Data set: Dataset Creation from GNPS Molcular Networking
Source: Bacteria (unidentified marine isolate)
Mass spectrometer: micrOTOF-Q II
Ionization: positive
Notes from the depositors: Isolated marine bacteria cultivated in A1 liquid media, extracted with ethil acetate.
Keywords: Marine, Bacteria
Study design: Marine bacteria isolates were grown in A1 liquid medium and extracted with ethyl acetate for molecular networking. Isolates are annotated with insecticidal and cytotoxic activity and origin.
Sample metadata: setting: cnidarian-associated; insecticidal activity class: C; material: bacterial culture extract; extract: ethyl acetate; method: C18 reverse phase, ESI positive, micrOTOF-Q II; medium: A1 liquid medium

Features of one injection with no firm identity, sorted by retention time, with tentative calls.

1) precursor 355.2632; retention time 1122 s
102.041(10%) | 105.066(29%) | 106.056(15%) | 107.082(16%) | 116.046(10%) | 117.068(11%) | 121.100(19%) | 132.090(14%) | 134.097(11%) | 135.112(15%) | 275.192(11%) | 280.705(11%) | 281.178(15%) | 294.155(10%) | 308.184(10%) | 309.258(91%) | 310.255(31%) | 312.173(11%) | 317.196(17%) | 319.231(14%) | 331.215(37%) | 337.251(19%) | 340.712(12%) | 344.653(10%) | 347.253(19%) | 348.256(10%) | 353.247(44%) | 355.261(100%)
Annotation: Best ion formula, uncertain: C24H35O2+. Possibly formed in the source.

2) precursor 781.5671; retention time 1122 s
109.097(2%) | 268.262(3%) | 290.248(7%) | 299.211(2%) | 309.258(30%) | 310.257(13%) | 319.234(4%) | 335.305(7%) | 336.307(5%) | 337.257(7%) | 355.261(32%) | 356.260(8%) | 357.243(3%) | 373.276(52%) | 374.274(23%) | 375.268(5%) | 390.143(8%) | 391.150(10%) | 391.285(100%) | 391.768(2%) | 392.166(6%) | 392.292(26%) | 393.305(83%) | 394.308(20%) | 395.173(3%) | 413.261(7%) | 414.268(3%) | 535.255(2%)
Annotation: Best ion formula, uncertain: C48H77O8+.
Peaks: 309.258 = C23H33+; 337.257 = C17H37O6+; 355.261 = C24H35O2+; 373.276 = C24H37O3+; 391.285 = C24H39O4+

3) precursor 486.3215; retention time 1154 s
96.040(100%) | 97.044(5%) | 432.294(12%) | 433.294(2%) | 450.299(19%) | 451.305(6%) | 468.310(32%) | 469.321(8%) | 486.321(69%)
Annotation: Ion C29H44NO5+, likely [M+H]+ of C29H43NO5; structure open.

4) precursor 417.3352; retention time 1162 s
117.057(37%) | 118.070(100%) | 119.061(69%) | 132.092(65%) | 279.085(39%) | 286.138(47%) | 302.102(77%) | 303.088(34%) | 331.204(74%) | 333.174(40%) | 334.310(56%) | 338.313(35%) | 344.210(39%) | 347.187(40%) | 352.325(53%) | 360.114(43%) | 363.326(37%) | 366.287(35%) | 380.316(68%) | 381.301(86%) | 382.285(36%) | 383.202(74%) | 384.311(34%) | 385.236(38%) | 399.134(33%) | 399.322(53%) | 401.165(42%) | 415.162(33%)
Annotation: Best ion formula, uncertain: C27H45O3+. Some main peaks are unassigned, so the spectrum may be mixed.

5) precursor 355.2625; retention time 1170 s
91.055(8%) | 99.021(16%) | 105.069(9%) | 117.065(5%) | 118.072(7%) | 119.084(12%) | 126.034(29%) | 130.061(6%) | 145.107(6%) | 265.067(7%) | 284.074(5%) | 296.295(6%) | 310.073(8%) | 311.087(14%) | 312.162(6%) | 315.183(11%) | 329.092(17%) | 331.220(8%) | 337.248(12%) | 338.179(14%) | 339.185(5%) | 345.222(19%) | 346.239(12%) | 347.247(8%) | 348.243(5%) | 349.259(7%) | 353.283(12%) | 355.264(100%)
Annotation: Best ion formula, uncertain: C24H35O2+. Possibly formed in the source.

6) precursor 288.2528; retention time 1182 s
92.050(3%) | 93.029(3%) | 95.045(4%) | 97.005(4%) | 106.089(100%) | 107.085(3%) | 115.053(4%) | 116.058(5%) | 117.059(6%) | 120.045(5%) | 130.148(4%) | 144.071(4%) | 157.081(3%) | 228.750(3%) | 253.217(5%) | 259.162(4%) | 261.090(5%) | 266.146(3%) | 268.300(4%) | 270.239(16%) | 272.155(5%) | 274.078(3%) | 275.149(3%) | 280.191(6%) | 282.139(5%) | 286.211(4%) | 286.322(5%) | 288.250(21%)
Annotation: Best ion formula, uncertain: C16H34NO3+. Some main peaks are unassigned, so the spectrum may be mixed.

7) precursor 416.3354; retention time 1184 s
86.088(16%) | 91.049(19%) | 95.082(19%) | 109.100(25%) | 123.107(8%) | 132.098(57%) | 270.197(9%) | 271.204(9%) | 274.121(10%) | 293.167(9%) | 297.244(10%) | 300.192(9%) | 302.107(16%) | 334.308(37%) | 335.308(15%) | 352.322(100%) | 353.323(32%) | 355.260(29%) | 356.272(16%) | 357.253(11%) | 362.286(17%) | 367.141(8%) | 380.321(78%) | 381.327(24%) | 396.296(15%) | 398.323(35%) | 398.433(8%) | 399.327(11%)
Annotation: Best ion formula, uncertain: C23H46NO5+. Some main peaks are unassigned, so the spectrum may be mixed.

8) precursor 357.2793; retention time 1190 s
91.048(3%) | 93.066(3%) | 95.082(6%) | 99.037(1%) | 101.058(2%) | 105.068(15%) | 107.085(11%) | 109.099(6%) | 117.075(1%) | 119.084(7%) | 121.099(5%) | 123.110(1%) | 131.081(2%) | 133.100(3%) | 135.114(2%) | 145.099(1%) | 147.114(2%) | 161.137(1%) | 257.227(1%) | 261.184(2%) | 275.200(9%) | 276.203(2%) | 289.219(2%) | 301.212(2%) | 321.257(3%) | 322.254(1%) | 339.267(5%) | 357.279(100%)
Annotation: Best ion formula, uncertain: C24H37O2+.
Peaks: 101.058 = C5H9O2+; 105.068 = C8H9+; 107.085 = C8H11+; 109.099 = C8H13+; 119.084 = C9H11+; 121.099 = C9H13+; 133.100 = C10H13+; 145.099 = C11H13+; 257.227 = C19H29+ (C5H8O2 lost); 261.184 = C17H25O2+ (C7H12 lost); 275.200 = C18H27O2+ (C6H10 lost); 301.212 = C20H29O2+ (C4H8 lost); 321.257 = C24H33+ (2 H2O lost); 339.267 = C24H35O+ (H2O lost); 357.279 = precursor

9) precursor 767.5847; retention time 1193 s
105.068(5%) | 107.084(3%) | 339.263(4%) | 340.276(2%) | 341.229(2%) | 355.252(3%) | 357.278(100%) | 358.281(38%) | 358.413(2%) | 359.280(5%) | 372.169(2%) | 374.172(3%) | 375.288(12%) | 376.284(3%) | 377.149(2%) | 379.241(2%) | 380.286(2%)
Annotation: Tentatively CC(CCC(=O)OC1CCC2(C)C(C1)CC(O)C1C2CCC2(C)C(C(C)CCC(=O)O)CCC12)C1CCC2C3C(O)CC4CC(O)CCC4(C)C3CCC12C or a related isomer (C48H78O7, [M+H]+). Class: Steroids and steroid derivatives.
Structure candidates for C48H78O7 [M+H]+, most likely first: CC(CCC(=O)OC1CCC2(C)C(C1)CC(O)C1C2CCC2(C)C(C(C)CCC(=O)O)CCC12)C1CCC2C3C(O)CC4CC(O)CCC4(C)C3CCC12C, p=0.09; CC(CCC(=O)OC1CCC2(C)C(CCC3C2CC(O)C2(C)C(C(C)CCC(=O)O)CCC32)C1)C1CCC2C3CCC4CC(O)CCC4(C)C3CC(O)C12C, p=0.04; not listed, p=0.87
Peaks: 105.068 = C8H9+; 339.263 = C24H35O+; 357.278 = C24H37O2+; 359.280 = C20H39O5+; 375.288 = C24H39O3+

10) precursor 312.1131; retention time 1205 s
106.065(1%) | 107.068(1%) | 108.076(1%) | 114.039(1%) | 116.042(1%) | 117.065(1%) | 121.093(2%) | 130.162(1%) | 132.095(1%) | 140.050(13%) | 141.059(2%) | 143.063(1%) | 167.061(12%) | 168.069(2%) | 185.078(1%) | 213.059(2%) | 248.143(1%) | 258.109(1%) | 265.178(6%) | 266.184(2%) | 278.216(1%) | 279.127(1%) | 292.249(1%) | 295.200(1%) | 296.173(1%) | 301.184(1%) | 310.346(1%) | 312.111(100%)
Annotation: Best ion formula, uncertain: C20H14N3O+.
Structure candidates for C20H13N3O [M+H]+, most likely first: (1H-Indol-3-yl)(9H-pyrido[3,4-b]indol-1-yl)methanone, O=C(c1c[nH]c2ccccc12)c1nccc2c1[nH]c1ccccc12, p=0.38; Marinoquinoline F, O=C(c1c[nH]c2ccccc12)c1nc2ccccc2c2cc[nH]c12, p=0.10; not listed, p=0.52
Peaks: 140.050 = C10H6N+ (C10H8N2O lost); 167.061 = C11H7N2+ (C9H7NO lost); 312.111 = precursor

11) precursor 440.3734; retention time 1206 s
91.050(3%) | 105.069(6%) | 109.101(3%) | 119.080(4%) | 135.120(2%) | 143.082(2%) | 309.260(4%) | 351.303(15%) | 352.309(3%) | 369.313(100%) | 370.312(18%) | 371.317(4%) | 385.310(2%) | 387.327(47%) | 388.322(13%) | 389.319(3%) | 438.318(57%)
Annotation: Ion C26H50NO4+, likely [M+NH4]+ of C26H46O4; structure open.
Structure candidates for C26H46O4 [M+NH4]+, most likely first: CC(CCC(C)(C)O)C1CCC2C3C(O)CC4CC(O)CCC4(C)C3CC(O)C12C, p=0.41; CCC(O)CCC(C)C1CCC2C3C(O)CC4CC(O)CCC4(C)C3CC(O)C12C, p=0.10; not listed, p=0.49
Peaks: 105.069 = C8H9+; 351.303 = C26H39+ (H11NO4 lost); 369.313 = C26H41O+ (H9NO3 lost); 370.312 = C25H40NO+ (CH10O3 lost); 387.327 = C26H43O2+ (2 H2O + NH3 lost); 388.322 = C25H42NO2+ (CH8O2 lost)

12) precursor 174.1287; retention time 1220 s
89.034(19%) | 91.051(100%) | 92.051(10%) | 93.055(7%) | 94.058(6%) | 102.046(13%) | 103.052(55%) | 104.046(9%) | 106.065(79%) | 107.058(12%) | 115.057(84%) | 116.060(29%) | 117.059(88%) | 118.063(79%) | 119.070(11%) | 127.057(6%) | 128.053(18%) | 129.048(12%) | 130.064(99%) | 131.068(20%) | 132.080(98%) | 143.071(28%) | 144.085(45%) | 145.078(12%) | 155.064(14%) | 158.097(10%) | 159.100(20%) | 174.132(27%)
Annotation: The ion is C12H16N+.

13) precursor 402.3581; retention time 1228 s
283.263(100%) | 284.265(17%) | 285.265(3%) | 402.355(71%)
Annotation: Likely 2-hexadecanoyloxyethyl-bis(2-hydroxyethyl)-methylazanium, CCCCCCCCCCCCCCCC(=O)OCC[N+](C)(CCO)CCO or a close isomer (C23H48NO4, [M]+).
Structure candidates, most likely first: 2-hexadecanoyloxyethyl-bis(2-hydroxyethyl)-methylazanium, CCCCCCCCCCCCCCCC(=O)OCC[N+](C)(CCO)CCO as [M]+, p=0.70; 2-[2-[2-(methylamino)ethoxy]ethoxy]ethyl hexadecanoate, CCCCCCCCCCCCCCCC(=O)OCCOCCOCCNC as [M+H]+, p=0.03; not listed, p=0.27
Peaks: 283.263 = C18H35O2+ (C5H13NO2 lost); 402.355 = precursor

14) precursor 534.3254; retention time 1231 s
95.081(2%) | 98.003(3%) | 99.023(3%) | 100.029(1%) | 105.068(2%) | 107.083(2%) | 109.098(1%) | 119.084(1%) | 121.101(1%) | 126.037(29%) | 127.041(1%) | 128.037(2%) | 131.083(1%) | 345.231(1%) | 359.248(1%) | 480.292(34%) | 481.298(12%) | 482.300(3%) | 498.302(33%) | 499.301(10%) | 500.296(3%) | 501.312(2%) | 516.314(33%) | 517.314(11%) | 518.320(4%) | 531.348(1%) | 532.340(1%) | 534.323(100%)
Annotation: Best ion formula, uncertain: C30H48NO5S+.
Structure candidates for C30H47NO5S [M+H]+, most likely first: Cc1ncsc1CCOC(=O)CCC(C)C1CCC2C3C(O)CC4CC(O)CCC4(C)C3CC(O)C12C (in silico), p=0.15; not listed, p=0.85
Peaks: 105.068 = C8H9+; 126.037 = C6H8NS+; 480.292 = C30H42NO2S+ (3 H2O lost); 498.302 = C30H44NO3S+ (2 H2O lost); 516.314 = C30H46NO4S+ (H2O lost); 534.323 = precursor

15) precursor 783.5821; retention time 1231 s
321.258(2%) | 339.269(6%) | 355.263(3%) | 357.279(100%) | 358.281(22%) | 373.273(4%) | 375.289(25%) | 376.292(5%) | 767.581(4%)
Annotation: Tentatively CC(CCC(=O)O)C1CCC2C3C(O)CC4CC(OC(=O)CCC(C)C5CCC6C7C(O)CC8CC(O)CCC8(C)C7CC(O)C56C)CCC4(C)C3CCC12C or a related isomer (C48H78O8, [M+H]+).
Structure candidates for C48H78O8 [M+H]+, most likely first: CC(CCC(=O)O)C1CCC2C3C(O)CC4CC(OC(=O)CCC(C)C5CCC6C7C(O)CC8CC(O)CCC8(C)C7CC(O)C56C)CCC4(C)C3CCC12C, p=0.38; CC(CCC(=O)OC1CCC2(C)C(C1)CC(O)C1C2CC(O)C2(C)C(C(C)CCC(=O)O)CCC12)C1CCC2C3CCC4CC(O)CCC4(C)C3CC(O)C12C, p=0.10; CC(CCC(=O)OC1CCC2(C)C(C1)CC(O)C1C2CC(O)C2(C)C(C(C)CCC(=O)O)CCC12)C1CCC2C3C(O)CC4CC(O)CCC4(C)C3CCC12C, p=0.07; not listed, p=0.45
Peaks: 339.269 = C24H35O+; 357.279 = C24H37O2+; 373.273 = C24H37O3+; 375.289 = C24H39O3+

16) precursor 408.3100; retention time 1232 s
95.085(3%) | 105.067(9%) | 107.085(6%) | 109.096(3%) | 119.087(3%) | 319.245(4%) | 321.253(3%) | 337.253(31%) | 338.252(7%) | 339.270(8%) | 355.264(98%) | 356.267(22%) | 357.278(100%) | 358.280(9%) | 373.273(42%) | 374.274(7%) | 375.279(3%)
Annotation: The ion is C24H42NO4+. Class: Steroids and steroid derivatives.
Peaks: 107.085 = C8H11+; 337.253 = C24H33O+ (H9NO3 lost); 355.264 = C24H35O2+ (2 H2O + NH3 lost); 373.273 = C24H37O3+ (H2O + NH3 lost)

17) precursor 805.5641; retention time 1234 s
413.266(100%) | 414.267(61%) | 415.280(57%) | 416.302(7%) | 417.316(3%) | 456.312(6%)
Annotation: Ion C48H78NaO8+, likely [M+Na]+ of C48H78O8; structure open. This ion alone may not settle the call.

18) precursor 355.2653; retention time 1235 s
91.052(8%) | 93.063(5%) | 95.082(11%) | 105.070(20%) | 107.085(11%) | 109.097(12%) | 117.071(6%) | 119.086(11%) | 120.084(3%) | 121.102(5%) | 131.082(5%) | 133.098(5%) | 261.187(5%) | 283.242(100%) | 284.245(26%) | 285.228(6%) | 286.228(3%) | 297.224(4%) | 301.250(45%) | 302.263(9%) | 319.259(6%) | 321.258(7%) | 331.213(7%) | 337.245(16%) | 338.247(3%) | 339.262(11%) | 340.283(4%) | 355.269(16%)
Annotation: Best ion formula, uncertain: C24H35O2+. A better scan would help confirm this.
Peaks: 105.070 = C8H9+; 107.085 = C8H11+; 119.086 = C9H11+; 121.102 = C9H13+; 283.242 = C21H31+ (C3H4O2 lost); 301.250 = C21H33O+ (C3H2O lost)

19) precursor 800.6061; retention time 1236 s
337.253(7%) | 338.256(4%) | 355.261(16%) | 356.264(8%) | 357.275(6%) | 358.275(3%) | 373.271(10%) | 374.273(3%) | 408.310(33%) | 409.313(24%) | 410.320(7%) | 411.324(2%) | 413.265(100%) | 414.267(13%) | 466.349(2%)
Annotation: Best ion formula, uncertain: C48H82NO8+.
Peaks: 338.256 = C16H36NO6+; 355.261 = C24H35O2+; 357.275 = C24H37O2+; 373.271 = C24H37O3+; 408.310 = C24H42NO4+; 410.320 = C24H44NO4+; 413.265 = C26H37O4+
